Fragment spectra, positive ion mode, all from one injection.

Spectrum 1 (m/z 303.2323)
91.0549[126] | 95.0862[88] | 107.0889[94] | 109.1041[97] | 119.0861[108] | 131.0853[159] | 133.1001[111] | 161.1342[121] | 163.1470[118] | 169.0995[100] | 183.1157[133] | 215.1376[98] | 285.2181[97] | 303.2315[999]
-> Composition C20H31O2+; not identified further. Retention 9.5 min.

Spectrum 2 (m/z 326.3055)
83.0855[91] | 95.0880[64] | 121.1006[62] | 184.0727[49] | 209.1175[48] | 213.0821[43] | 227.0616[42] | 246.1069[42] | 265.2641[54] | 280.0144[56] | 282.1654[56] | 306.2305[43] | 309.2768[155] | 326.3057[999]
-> By mass alone: 121.1006 C9H13+, 83.0855 C6H11+. Retention 9.5 min.

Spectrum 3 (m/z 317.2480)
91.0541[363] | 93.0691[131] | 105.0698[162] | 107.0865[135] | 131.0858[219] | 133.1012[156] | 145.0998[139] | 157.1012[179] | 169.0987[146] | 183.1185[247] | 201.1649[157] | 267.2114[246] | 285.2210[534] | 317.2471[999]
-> Mass differences fit CH4O to 285.2210. Composition C21H33O2+; not identified further. Retention 9.5 min.

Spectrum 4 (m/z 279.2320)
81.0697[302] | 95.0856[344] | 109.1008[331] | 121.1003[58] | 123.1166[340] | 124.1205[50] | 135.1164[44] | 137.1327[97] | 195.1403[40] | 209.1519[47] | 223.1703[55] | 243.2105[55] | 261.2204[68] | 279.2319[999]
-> Mass differences fit H2O to 261.2204, 2 H2O to 243.2105, C4H8 to 223.1703. Probably FA 18:3, C18H30O2, as [M+H]+. Retention 9.5 min.

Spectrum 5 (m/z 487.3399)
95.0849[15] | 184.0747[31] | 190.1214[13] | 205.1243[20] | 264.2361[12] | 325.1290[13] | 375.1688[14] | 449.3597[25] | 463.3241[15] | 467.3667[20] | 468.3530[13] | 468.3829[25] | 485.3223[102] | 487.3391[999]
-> Tentative composition C30H47O5+. A better scan would help confirm this. Retention 9.5 min.

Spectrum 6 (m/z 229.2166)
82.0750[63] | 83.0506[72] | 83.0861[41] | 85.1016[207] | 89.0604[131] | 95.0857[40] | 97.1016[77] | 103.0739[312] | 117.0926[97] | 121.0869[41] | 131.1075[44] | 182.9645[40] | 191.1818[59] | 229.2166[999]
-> Composition C14H29O2+; not identified further. A better scan would help confirm this. Retention 9.5 min.

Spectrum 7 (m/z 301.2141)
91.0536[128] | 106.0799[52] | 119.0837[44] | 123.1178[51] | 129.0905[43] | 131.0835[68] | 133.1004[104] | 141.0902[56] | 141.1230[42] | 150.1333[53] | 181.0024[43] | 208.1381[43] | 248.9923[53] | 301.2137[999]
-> Tentative composition C18H30NaO2+. Retention 9.5 min.

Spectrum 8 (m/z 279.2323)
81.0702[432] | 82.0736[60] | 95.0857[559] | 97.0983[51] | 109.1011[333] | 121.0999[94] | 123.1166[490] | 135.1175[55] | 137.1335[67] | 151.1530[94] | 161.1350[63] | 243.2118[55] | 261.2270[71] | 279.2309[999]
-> Probably FA 18:3, C18H30O2, as [M+H]+. Retention 9.5 min.

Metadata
Organism: Homo sapiens
Mass spectrometer: maXis 4G
Study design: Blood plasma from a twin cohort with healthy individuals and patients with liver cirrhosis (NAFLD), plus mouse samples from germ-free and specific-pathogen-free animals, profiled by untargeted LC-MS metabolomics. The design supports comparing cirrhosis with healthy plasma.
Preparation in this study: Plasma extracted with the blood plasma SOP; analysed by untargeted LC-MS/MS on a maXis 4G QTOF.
Clinical group: healthy
Material: blood plasma
Dataset: Nobel twin study blood plasma
Accession: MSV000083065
